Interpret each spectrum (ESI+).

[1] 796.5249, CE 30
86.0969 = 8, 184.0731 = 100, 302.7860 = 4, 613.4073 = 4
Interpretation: Likely the lipid PC 34:2 (C42H80NO8P, [M+K]+). This ion alone may not settle the call. (p = 0.86) The spectrum may be mixed. Observed at 668 s.
Peak assignments: 86.0969 C5H12N+

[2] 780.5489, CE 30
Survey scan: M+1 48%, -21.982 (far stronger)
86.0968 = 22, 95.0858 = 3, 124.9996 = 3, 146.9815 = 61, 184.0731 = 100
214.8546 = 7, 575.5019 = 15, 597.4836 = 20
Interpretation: Composition C42H80NNaO8P+; not identified further. Likely class: Glycerophospholipids. A better scan would help confirm this. (p = 0.93). Observed at 670 s.
Peak assignments: 86.0968 C5H12N+ | 146.9815 C2H5NaO4P+ | 575.5019 C35H68NaO4+

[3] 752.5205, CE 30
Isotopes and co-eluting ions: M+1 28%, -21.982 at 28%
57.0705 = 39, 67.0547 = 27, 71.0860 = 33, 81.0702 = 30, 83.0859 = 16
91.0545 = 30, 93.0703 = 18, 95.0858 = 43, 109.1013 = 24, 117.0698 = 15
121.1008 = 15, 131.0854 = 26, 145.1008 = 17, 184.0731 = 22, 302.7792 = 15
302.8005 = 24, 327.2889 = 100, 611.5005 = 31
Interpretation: Ion formula probably C42H75NO8P+. (p = 0.89). Observed at 670 s.
Peak assignments: 57.0705 C4H9+ | 67.0547 C5H7+ | 71.0860 C5H11+ | 81.0702 C6H9+ | 83.0859 C6H11+ | 91.0545 C7H7+ | 93.0703 C7H9+ | 95.0858 C7H11+ | 109.1013 C8H13+ | 117.0698 C9H9+ | 121.1008 C9H13+ | 131.0854 C10H11+ | 145.1008 C11H13+ | 184.0731 C5H15NO4P+

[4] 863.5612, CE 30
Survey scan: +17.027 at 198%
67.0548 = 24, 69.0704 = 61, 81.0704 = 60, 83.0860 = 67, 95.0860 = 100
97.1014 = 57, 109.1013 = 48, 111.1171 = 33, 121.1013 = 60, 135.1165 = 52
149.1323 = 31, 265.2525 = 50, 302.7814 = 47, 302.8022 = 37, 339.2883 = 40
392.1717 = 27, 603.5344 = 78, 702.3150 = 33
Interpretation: No formula scored well. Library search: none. Observed at 671 s.

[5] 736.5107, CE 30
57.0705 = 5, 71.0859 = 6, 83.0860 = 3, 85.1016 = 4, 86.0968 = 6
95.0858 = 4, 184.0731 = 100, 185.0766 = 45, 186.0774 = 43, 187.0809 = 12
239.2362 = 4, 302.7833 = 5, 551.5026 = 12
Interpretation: Tentatively the lipid PC 30:1;O2 (C38H74NO10P, [M+H]+). (p = 0.83) The spectrum may be mixed. Observed at 673 s.
Peak assignments: 57.0705 C4H9+ | 71.0859 C5H11+ | 85.1016 C6H13+ | 86.0968 C5H12N+ | 95.0858 C7H11+ | 184.0731 C5H15NO4P+ | 186.0774 C8H12NO4+

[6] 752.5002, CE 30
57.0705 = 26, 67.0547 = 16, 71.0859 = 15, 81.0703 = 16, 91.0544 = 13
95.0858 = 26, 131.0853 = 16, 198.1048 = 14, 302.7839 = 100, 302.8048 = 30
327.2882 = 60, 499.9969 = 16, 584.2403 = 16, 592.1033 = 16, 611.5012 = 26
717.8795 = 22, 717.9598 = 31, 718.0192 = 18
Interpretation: No formula scored well. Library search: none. Observed at 673 s.

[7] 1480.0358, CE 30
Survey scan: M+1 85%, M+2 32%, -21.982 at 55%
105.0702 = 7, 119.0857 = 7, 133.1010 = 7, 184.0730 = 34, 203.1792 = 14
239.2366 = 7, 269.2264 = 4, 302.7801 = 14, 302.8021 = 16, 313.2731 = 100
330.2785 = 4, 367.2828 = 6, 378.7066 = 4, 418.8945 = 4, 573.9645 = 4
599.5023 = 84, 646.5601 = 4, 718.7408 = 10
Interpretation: Composition C82H149N2O16P2+; not identified further. This ion alone may not settle the call. Observed at 674 s.

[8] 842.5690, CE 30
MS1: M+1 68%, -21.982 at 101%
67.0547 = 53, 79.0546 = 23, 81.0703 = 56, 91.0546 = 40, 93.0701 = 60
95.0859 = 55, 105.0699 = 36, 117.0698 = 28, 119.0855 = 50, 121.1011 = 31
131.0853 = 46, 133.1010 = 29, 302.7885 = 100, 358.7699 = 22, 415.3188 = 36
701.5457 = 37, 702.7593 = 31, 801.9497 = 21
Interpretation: No formula scored well. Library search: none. Observed at 675 s.

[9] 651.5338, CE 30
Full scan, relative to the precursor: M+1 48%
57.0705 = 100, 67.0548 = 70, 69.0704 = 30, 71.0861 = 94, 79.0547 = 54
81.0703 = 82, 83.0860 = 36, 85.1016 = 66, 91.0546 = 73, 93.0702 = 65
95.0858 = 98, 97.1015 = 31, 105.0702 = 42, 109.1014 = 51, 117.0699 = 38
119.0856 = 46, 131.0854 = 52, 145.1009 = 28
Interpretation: Ion formula probably C43H71O4+. Observed at 675 s.
Peak assignments: 57.0705 C4H9+ | 67.0548 C5H7+ | 69.0704 C5H9+ | 71.0861 C5H11+ | 79.0547 C6H7+ | 81.0703 C6H9+ | 83.0860 C6H11+ | 85.1016 C6H13+ | 91.0546 C7H7+ | 93.0702 C7H9+ | 95.0858 C7H11+ | 97.1015 C7H13+ | 105.0702 C8H9+ | 109.1014 C8H13+ | 117.0699 C9H9+ | 119.0856 C9H11+ | 131.0854 C10H11+ | 145.1009 C11H13+

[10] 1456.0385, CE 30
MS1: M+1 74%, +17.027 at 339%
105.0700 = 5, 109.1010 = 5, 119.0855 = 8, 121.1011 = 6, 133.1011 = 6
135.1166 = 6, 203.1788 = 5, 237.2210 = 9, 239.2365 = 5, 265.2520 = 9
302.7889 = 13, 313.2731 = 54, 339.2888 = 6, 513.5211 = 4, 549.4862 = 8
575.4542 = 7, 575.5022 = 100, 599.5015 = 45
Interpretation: No formula scored well. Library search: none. Observed at 675 s.

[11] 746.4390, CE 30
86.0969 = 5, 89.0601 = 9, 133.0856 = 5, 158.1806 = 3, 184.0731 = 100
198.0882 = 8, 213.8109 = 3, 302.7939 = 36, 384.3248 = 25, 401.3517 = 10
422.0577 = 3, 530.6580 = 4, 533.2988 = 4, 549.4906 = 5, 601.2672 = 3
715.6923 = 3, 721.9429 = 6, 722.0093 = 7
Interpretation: No formula scored well. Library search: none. Observed at 675 s.

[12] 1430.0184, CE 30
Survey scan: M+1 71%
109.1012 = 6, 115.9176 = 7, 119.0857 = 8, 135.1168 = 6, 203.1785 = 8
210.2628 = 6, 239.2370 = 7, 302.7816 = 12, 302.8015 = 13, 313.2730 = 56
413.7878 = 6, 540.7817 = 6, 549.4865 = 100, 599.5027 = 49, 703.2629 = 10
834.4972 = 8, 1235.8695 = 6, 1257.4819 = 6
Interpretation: No formula scored well. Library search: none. Observed at 676 s.

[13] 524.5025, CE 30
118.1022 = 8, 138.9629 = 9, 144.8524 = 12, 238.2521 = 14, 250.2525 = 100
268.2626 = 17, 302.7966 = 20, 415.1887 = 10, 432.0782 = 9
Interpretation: Ion formula probably C33H66NO3+. This ion alone may not settle the call. (p = 0.74). Observed at 679 s.
Peak assignments: 250.2525 C17H32N+

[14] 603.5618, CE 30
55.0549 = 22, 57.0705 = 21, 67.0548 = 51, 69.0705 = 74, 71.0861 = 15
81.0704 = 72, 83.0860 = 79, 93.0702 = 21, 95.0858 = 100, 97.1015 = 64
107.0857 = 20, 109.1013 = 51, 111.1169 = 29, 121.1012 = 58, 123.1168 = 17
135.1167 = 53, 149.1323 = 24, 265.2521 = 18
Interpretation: Candidate ion formulas, none certain: C42H71N2+ (82% of fragment height). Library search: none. Observed at 679 s.

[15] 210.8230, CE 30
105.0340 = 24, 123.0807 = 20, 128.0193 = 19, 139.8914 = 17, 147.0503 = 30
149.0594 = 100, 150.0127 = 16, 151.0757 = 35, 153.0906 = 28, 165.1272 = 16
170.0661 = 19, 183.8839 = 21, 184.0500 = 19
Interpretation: No formula scored well. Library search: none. The spectrum may be mixed. Observed at 679 s.

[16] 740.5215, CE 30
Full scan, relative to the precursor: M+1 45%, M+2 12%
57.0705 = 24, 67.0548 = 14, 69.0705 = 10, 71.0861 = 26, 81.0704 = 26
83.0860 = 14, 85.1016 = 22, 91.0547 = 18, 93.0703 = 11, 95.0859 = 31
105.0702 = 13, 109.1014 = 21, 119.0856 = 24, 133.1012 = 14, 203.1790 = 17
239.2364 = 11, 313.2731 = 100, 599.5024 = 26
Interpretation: Composition C41H75NO8P+; not identified further. (p = 1.00). Observed at 680 s.
Peak assignments: 57.0705 C4H9+ | 67.0548 C5H7+ | 69.0705 C5H9+ | 71.0861 C5H11+ | 81.0704 C6H9+ | 83.0860 C6H11+ | 85.1016 C6H13+ | 91.0547 C7H7+ | 93.0703 C7H9+ | 95.0859 C7H11+ | 105.0702 C8H9+ | 109.1014 C8H13+ | 119.0856 C9H11+ | 133.1012 C10H13+ | 203.1790 C15H23+

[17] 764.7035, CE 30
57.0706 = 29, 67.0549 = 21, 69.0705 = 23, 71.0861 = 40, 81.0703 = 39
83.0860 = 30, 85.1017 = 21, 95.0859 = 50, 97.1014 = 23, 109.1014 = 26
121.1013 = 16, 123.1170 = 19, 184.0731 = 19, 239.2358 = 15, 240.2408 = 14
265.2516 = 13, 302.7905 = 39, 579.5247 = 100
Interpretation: No formula scored well. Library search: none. Observed at 682 s.

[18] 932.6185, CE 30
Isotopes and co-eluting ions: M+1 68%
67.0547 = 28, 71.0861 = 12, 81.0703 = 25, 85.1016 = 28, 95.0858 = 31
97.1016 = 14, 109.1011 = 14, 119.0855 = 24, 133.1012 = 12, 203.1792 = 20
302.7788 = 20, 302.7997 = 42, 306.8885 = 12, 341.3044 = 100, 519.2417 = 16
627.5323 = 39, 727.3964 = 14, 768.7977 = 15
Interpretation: No formula scored well. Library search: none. Observed at 682 s.

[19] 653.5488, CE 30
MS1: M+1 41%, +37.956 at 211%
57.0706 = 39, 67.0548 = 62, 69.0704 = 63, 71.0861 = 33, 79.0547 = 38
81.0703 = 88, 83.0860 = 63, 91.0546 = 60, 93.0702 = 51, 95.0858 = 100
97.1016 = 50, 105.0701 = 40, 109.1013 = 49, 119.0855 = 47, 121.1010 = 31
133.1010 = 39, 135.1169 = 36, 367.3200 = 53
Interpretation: Ion C43H73O4+, likely [M+H-H2O]+ of C43H74O5; structure open. Likely class: Glycerolipids. (p = 0.87). Observed at 683 s.
Peak assignments: 57.0706 C4H9+ | 67.0548 C5H7+ | 69.0704 C5H9+ | 71.0861 C5H11+ | 79.0547 C6H7+ | 81.0703 C6H9+ | 83.0860 C6H11+ | 91.0546 C7H7+ | 93.0702 C7H9+ | 95.0858 C7H11+ | 97.1016 C7H13+ | 105.0701 C8H9+ | 109.1013 C8H13+ | 119.0855 C9H11+ | 121.1010 C9H13+ | 133.1010 C10H13+ | 135.1169 C10H15+

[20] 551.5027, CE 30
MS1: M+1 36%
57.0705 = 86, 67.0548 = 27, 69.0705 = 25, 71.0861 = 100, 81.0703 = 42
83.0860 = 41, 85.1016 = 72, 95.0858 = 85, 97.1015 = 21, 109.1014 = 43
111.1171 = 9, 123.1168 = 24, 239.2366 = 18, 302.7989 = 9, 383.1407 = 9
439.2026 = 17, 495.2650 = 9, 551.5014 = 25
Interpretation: Ion formula probably C35H67O4+. Observed at 683 s.
Peak assignments: 57.0705 C4H9+ | 67.0548 C5H7+ | 69.0705 C5H9+ | 71.0861 C5H11+ | 81.0703 C6H9+ | 83.0860 C6H11+ | 85.1016 C6H13+ | 95.0858 C7H11+ | 97.1015 C7H13+ | 109.1014 C8H13+ | 111.1171 C8H15+ | 123.1168 C9H15+ | 239.2366 C16H31O+ | 551.5014 precursor

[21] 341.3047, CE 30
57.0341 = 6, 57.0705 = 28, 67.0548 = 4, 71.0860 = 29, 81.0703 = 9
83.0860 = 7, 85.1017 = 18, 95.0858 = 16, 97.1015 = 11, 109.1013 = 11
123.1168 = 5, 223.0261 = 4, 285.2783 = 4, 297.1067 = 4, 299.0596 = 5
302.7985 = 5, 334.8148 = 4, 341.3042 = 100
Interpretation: Likely the lipid MG 18:0 (C21H42O4, [M+H-H2O]+). (p = 0.88). Observed at 683 s.
Peak assignments: 57.0341 C3H5O+ | 57.0705 C4H9+ | 67.0548 C5H7+ | 71.0860 C5H11+ | 81.0703 C6H9+ | 83.0860 C6H11+ | 85.1017 C6H13+ | 95.0858 C7H11+ | 97.1015 C7H13+ | 109.1013 C8H13+ | 123.1168 C9H15+ | 341.3042 precursor

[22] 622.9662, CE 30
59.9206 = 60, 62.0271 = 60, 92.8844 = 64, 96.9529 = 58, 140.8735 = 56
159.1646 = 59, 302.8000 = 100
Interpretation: Reads as inorganic or metal-containing ion. (p = 0.65). Observed at 684 s.

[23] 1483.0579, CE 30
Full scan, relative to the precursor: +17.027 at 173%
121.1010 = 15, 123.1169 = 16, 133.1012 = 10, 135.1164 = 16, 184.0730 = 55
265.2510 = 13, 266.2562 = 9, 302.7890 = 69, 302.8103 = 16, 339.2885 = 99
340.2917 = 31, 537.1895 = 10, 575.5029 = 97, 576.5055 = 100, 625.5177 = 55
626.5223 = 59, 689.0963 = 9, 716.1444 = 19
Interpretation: No formula scored well. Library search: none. Observed at 685 s.

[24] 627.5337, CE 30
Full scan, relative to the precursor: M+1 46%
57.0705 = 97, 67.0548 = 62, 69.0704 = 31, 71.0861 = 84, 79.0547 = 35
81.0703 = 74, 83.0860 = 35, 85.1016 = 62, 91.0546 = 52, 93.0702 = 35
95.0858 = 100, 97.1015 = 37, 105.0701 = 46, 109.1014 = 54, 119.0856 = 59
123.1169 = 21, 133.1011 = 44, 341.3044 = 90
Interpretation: Ion formula probably C41H71O4+. (p = 0.51). Observed at 686 s.
Peak assignments: 57.0705 C4H9+ | 67.0548 C5H7+ | 69.0704 C5H9+ | 71.0861 C5H11+ | 79.0547 C6H7+ | 81.0703 C6H9+ | 83.0860 C6H11+ | 85.1016 C6H13+ | 91.0546 C7H7+ | 93.0702 C7H9+ | 95.0858 C7H11+ | 97.1015 C7H13+ | 105.0701 C8H9+ | 109.1014 C8H13+ | 119.0856 C9H11+ | 123.1169 C9H15+ | 133.1011 C10H13+

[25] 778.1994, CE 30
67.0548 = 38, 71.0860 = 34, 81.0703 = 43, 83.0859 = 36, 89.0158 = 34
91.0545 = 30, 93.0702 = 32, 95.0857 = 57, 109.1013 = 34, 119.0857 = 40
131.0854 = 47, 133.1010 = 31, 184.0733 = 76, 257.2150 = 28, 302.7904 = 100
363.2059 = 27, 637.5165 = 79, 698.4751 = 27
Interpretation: No formula scored well. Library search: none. The spectrum may be mixed. Observed at 687 s.

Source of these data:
Acquired on: Thermo Q Exactive HF-X Orbitrap
Method: data-dependent MS2, positive mode
Run type: pooled QC
Sample: chromatography: Reversed phase; Thermo Accucore C30 (150 x 2.1mm,2.6um); material: Hep3B Cells
Dataset: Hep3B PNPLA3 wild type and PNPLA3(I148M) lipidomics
